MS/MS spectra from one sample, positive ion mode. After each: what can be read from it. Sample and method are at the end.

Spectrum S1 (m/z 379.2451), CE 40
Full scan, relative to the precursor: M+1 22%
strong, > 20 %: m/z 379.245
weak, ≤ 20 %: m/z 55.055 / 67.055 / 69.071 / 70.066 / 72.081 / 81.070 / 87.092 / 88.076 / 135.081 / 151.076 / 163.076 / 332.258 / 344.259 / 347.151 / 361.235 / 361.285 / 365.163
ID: Neutral losses: H2O to 361.235. By mass alone: 135.081 C9H11O+, 88.076 C4H10NO+, 87.092 C4H11N2+, 81.070 C6H9+, 72.081 C4H10N+, 70.066 C4H8N+, 69.071 C5H9+, 67.055 C5H7+, 55.055 C4H7+. Possible markers: 70.066 (proline immonium). Formula: undetermined. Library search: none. Eluted at 406 s.

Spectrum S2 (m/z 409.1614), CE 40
strong, > 20 %: m/z 175.039 [C10H7O3+] / 227.070 [C14H11O3+ loss of C8H15NaO3] / 245.081 [C14H13O4+ loss of C8H13NaO2] / 309.073 [C16H14NaO5+ loss of C6H12O] / 409.165 [precursor]
weak, ≤ 20 %: m/z 199.076 [C13H11O2+] / 215.909 / 217.086 [C13H13O3+ loss of C9H13NaO3] / 246.084 / 287.092 [C16H15O5+ loss of C6H11NaO]
ID: Ion C22H26NaO6+, likely [M+Na]+ of C22H26O6; structure open. This scan alone may not settle the call. The spectrum may be mixed. Eluted at 406 s.

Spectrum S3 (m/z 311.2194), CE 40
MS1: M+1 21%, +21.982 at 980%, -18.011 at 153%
strong, > 20 %: m/z 311.223 [precursor]
weak, ≤ 20 %: m/z 55.055 [C4H7+] / 57.071 [C4H9+] / 67.055 [C5H7+] / 69.071 [C5H9+] / 79.055 [C6H7+] / 81.071 [C6H9+] / 84.960 / 93.070 [C7H9+] / 95.086 [C7H11+] / 109.102 [C8H13+] / 142.939 / 209.117 [C12H17O3+ loss of C6H14O] / 237.113 / 275.201 [C18H27O2+ loss of 2 H2O] / 279.196 [C17H27O3+ loss of CH4O] / 293.210 / 300.970
ID: Best ion formula, uncertain: C18H31O4+. Eluted at 406 s.

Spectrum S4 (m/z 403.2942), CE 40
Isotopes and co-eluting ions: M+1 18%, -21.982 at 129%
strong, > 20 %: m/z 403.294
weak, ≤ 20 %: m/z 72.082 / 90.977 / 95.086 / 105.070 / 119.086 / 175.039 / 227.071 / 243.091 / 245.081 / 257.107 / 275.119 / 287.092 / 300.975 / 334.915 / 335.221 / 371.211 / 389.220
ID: Ion formula C22H40N2NaO3+; adduct and structure open. This scan alone may not settle the call. Eluted at 406 s.

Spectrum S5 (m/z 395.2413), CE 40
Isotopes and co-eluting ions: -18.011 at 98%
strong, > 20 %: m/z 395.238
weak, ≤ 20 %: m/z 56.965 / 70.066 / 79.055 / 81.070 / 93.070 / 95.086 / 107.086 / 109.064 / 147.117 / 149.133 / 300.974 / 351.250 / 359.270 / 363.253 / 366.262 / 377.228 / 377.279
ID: By mass alone: 149.133 C11H17+, 147.117 C11H15+, 107.086 C8H11+, 95.086 C7H11+, 93.070 C7H9+, 81.070 C6H9+, 79.055 C6H7+, 70.066 C4H8N+. Possible markers: 70.066 (proline immonium). Formula: undetermined. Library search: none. Eluted at 407 s.

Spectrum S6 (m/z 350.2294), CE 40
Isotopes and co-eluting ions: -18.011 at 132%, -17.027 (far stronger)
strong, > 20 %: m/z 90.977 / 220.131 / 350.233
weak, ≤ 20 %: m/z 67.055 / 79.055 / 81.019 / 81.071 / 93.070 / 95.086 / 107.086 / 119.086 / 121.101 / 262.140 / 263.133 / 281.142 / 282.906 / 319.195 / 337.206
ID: By mass alone: 121.101 C9H13+, 119.086 C9H11+, 107.086 C8H11+, 95.086 C7H11+, 93.070 C7H9+, 81.071 C6H9+, 79.055 C6H7+, 67.055 C5H7+. Formula: undetermined. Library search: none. Eluted at 407 s.

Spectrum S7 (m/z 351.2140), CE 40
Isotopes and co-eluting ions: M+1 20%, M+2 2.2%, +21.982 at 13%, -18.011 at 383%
strong, > 20 %: m/z 351.215 [precursor]
weak, ≤ 20 %: m/z 56.966 / 67.055 [C5H7+] / 79.055 [C6H7+] / 81.070 [C6H9+] / 90.977 / 93.070 [C7H9+] / 95.086 [C7H11+] / 107.086 [C8H11+] / 119.086 [C9H11+] / 147.117 [C11H15+] / 259.204 [C16H28NaO+ loss of C2H4O4] / 263.132 / 281.141 / 282.905 / 319.194 / 333.169 / 337.206
ID: Best ion formula, uncertain: C18H32NaO5+. Eluted at 407 s.

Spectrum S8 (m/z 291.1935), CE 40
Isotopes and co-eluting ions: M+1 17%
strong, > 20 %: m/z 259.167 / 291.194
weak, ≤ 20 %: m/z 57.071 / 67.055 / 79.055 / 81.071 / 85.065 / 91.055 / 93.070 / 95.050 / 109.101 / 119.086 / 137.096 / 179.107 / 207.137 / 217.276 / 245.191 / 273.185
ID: Neutral losses: H2O to 273.185, CH4O to 259.167. By mass alone: 137.096 C9H13O+, 119.086 C9H11+, 109.101 C8H13+, 95.050 C6H7O+, 93.070 C7H9+, 91.055 C7H7+, 85.065 C5H9O+, 81.071 C6H9+, 79.055 C6H7+, 67.055 C5H7+, 57.071 C4H9+. Candidate ion formulas, none certain: C16H28NaO3+ (77% of fragment height). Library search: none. Eluted at 407 s.

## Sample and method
Sample origin: Triticum aestivum
Instrument: Thermo Q Exactive HF-X Orbitrap
This injection: strain: Zhoumai 22; material: grain; method: positive polarity, C18; extract: 80% methanol; sample source: wheat grains; cultivar: ZM22
Study: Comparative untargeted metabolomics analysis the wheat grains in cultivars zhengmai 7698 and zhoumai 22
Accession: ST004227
